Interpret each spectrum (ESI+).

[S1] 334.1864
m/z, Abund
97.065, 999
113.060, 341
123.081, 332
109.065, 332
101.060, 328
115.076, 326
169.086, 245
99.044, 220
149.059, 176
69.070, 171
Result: Ion C15H28NO7+, likely [M+NH4]+ of C15H24O7; structure open. Retention 609 s.
Peaks:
m/z 69.070 C5H9+
m/z 97.065 C6H9O+
m/z 99.044 C5H7O2+
m/z 101.060 C5H9O2+
m/z 109.065 C7H9O+
m/z 113.060 C6H9O2+
m/z 115.076 C6H11O2+
m/z 123.081 C8H11O+
m/z 149.059 C9H9O2+
m/z 169.086 C9H13O3+
Structure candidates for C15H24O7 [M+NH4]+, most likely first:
CC1(C)OCC(C2OC(C)(C)OC2C2OC(C)(C)OC2=O)O1: 0.11
none of these: 0.89

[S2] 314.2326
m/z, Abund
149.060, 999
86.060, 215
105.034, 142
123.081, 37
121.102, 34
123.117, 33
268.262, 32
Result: Ion formula probably C17H32NO4+. The call may need more than this one scan. Retention 310 s.
Peaks:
m/z 105.034 C7H5O+
m/z 149.060 C9H9O2+

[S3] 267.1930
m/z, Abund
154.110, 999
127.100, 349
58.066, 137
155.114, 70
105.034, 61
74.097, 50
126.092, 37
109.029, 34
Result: Small ions: 74.097 C4H12N+, 58.066 C3H8N+. Retention 248 s.

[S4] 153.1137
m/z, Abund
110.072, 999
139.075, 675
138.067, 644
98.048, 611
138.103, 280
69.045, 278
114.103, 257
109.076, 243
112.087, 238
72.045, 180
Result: Ion formula C7H13N4+; adduct and structure open. Retention 585 s.

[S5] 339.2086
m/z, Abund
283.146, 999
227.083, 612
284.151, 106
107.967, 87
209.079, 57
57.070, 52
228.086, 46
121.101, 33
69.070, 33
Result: Precursor loses C4H8 to 283.146. Small ions: 57.070 C4H9+. Tentative formulas, best first: C19H32O3P+, score 0.17; C20H32ClO2+, score 0.09. Retention 369 s.

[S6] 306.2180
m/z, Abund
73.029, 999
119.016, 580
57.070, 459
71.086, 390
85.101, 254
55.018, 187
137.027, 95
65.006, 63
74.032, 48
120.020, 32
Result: Ion C16H33O3S+, likely [M+H]+ of C16H32O3S; structure open. What was isolated is the M+1 isotope of that ion. Retention 374 s.

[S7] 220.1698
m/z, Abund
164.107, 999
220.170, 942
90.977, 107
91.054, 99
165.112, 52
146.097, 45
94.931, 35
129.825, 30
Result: Ion C14H22NO+, likely [M+H]+ of C14H21NO; structure open. Retention 283 s.
Peaks:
m/z 91.054 C7H7+
m/z 146.097 C10H12N+ loss of C4H10O
m/z 164.107 C10H14NO+ loss of C4H8
m/z 220.170 C14H22NO+ precursor

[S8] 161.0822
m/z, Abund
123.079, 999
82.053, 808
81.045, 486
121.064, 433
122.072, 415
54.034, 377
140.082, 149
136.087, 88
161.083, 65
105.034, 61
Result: Ion formula C8H9N4+; adduct and structure open. Retention 519 s.
Peaks:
m/z 54.034 C3H4N+
m/z 81.045 C4H5N2+ loss of C4H4N2
m/z 121.064 C6H7N3+•
m/z 122.072 C6H8N3+ loss of C2HN
m/z 161.083 C8H9N4+ precursor

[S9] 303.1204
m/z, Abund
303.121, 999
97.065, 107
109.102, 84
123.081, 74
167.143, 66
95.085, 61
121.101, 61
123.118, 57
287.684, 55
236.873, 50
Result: Ion formula probably C15H20NaO5+. Retention 296 s.
Peaks:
m/z 95.085 C7H11+
m/z 97.065 C6H9O+
m/z 109.102 C8H13+
m/z 121.101 C9H13+
m/z 123.081 C8H11O+
m/z 123.118 C9H15+
m/z 167.143 C11H19O+
m/z 303.121 C15H20NaO5+ precursor
Structure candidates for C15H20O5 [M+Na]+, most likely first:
diethyl 2-[(4-methoxyphenyl)methyl]propanedioate, CCOC(=O)C(Cc1ccc(OC)cc1)C(=O)OCC: 0.20
diethyl 2-[(3-methoxyphenyl)methyl]propanedioate, CCOC(=O)C(Cc1cccc(OC)c1)C(=O)OCC: 0.14
none of these: 0.66

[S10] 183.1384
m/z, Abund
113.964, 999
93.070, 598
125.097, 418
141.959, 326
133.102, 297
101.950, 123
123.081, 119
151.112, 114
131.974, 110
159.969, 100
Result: Ion formula C11H19O2+; adduct and structure open. Much of the strong signal is not assigned to this ion. Retention 257 s.

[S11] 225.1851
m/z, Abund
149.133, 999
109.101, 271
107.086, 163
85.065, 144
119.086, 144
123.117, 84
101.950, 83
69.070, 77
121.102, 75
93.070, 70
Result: Ion C14H25O2+, likely [M+H]+ of C14H24O2; structure open. Retention 298 s.
Peaks:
m/z 69.070 C5H9+
m/z 85.065 C5H9O+
m/z 93.070 C7H9+
m/z 107.086 C8H11+
m/z 109.101 C8H13+
m/z 119.086 C9H11+
m/z 121.102 C9H13+
m/z 123.117 C9H15+
m/z 149.133 C11H17+ loss of C3H8O2

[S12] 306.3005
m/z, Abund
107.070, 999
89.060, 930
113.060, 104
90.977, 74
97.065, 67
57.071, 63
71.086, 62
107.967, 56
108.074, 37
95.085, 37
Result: Tentatively 2-(2-tridecoxyethoxy)ethanol, CCCCCCCCCCCCCOCCOCCO or a related isomer (C17H36O3, [M+NH4]+). Retention 408 s.
Peaks:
m/z 57.071 C4H9+
m/z 71.086 C5H11+
m/z 97.065 C6H9O+
m/z 107.070 C4H11O3+
Structure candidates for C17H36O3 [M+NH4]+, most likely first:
2-(2-tridecoxyethoxy)ethanol, CCCCCCCCCCCCCOCCOCCO: 0.64
none of these: 0.36

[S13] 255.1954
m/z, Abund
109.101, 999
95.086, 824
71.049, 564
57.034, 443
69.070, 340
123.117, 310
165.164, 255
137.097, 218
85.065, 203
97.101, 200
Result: Ion C15H27O3+, likely [M+H]+ of C15H26O3; structure open. Retention 360 s.
Peaks:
m/z 57.034 C3H5O+
m/z 69.070 C5H9+
m/z 71.049 C4H7O+
m/z 85.065 C5H9O+
m/z 95.086 C7H11+
m/z 97.101 C7H13+
m/z 109.101 C8H13+
m/z 123.117 C9H15+
m/z 137.097 C9H13O+
m/z 165.164 C12H21+ loss of C3H6O3

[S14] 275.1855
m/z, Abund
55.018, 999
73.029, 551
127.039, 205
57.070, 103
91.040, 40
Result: Ion formula probably C14H27O5+. Another ion of the same compound would help confirm this. Retention 336 s.
Peaks:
m/z 55.018 C3H3O+
m/z 57.070 C4H9+
m/z 73.029 C3H5O2+
m/z 127.039 C6H7O3+

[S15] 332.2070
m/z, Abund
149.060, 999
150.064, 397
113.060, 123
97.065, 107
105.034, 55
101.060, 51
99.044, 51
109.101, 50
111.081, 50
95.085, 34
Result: Ion C16H30NO6+, likely [M+NH4]+ of C16H26O6; structure open. This scan alone may not settle the call. Retention 270 s.
Peaks:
m/z 97.065 C6H9O+
m/z 99.044 C5H7O2+
m/z 101.060 C5H9O2+
m/z 105.034 C7H5O+
m/z 109.101 C8H13+
m/z 111.081 C7H11O+
m/z 113.060 C6H9O2+
m/z 149.060 C9H9O2+

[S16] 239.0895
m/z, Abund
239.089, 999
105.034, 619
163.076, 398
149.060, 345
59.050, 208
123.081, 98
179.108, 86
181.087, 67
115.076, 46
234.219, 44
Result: [M+Na]+ of C10H16O5; best candidate, uncertain: Lactone G (AA-DEG), O=C1CCCCC(=O)OCCOCCO1. Another ion of the same compound would help confirm this. Retention 161 s.
Peaks:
m/z 59.050 C3H7O+
m/z 105.034 C7H5O+
m/z 115.076 C6H11O2+
m/z 123.081 C8H11O+
m/z 149.060 C9H9O2+ loss of CH7NaO3
m/z 163.076 C10H11O2+ loss of H5NaO3
m/z 181.087 C10H13O3+ loss of H3NaO2
m/z 239.089 C10H16NaO5+ precursor

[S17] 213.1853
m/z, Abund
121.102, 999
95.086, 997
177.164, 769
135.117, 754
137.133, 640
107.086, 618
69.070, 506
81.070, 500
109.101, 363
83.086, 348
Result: Ion C13H25O2+, likely [M+H]+ of C13H24O2; structure open. Retention 287 s.
Peaks:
m/z 69.070 C5H9+
m/z 81.070 C6H9+
m/z 83.086 C6H11+
m/z 95.086 C7H11+
m/z 107.086 C8H11+
m/z 109.101 C8H13+
m/z 135.117 C10H15+ loss of C3H10O2
m/z 137.133 C10H17+ loss of C3H8O2
m/z 177.164 C13H21+ loss of 2 H2O

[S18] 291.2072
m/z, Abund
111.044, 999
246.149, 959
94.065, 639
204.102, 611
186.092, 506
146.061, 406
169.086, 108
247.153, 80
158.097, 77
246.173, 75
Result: Precursor loses C2H7N to 246.149. Tentative formulas, best first: C17H27N2O2+, score 0.78. The first would be C17H26N2O2 as [M+H]+. If C17H27N2O2+: fragments: 246.149 C15H20NO2+, 204.102 C12H14NO2+, 158.097 C11H12N+, 146.061 C9H8NO+, 111.044 C6H7O2+, 94.065 C6H8N+. Retention 303 s.

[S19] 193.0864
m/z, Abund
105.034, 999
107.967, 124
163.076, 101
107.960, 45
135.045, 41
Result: Ion formula probably C11H13O3+. Retention 280 s.
Peaks:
m/z 105.034 C7H5O+ loss of C4H8O2
m/z 135.045 C8H7O2+ loss of C3H6O
m/z 163.076 C10H11O2+ loss of CH2O
Structure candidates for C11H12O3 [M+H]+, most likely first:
Ethyl benzoylacetate, CCOC(=O)CC(=O)c1ccccc1: 0.11
[(E)-4-hydroxybut-2-enyl] benzoate, O=C(OCC=CCO)c1ccccc1: 0.06
none of these: 0.83

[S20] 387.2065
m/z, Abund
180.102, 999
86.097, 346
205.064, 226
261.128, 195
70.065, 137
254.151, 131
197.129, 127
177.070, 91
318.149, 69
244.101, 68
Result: Ion formula probably C17H31N4O4S+. Retention 122 s.
Peaks:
m/z 70.065 C4H8N+
m/z 86.097 C5H12N+
m/z 180.102 C10H14NO2+
m/z 197.129 C10H17N2O2+
m/z 244.101 C11H18NO3S+
m/z 254.151 C12H20N3O3+
m/z 261.128 C11H21N2O3S+
m/z 318.149 C13H24N3O4S+ loss of C4H7N

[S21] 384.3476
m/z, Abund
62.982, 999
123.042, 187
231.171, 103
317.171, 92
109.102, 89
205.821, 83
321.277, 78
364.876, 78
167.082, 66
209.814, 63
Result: Ion formula probably C23H46NO3+. Much of the strong signal is not assigned to this ion. Retention 388 s.

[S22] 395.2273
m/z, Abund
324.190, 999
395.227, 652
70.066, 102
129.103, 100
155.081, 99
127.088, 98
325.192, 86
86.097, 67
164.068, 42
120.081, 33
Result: Ion C17H32N4NaO5+, likely [M+Na]+ of C17H32N4O5; structure open. Class: Polypeptides. Another ion of the same compound would help confirm this. Retention 137 s.
Peaks:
m/z 70.066 C4H8N+
m/z 86.097 C5H12N+
m/z 127.088 C6H11N2O+
m/z 129.103 C6H13N2O+
m/z 155.081 C7H11N2O2+
m/z 164.068 C7H11NNaO2+
m/z 324.190 C14H27N3NaO4+ loss of C3H5NO
m/z 395.227 C17H32N4NaO5+ precursor

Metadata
Species: Homo sapiens
Mass spectrometer: Q Exactive
This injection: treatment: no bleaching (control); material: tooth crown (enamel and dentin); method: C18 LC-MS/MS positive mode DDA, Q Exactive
Data set: phase 3 300 human teeth samples
Keywords: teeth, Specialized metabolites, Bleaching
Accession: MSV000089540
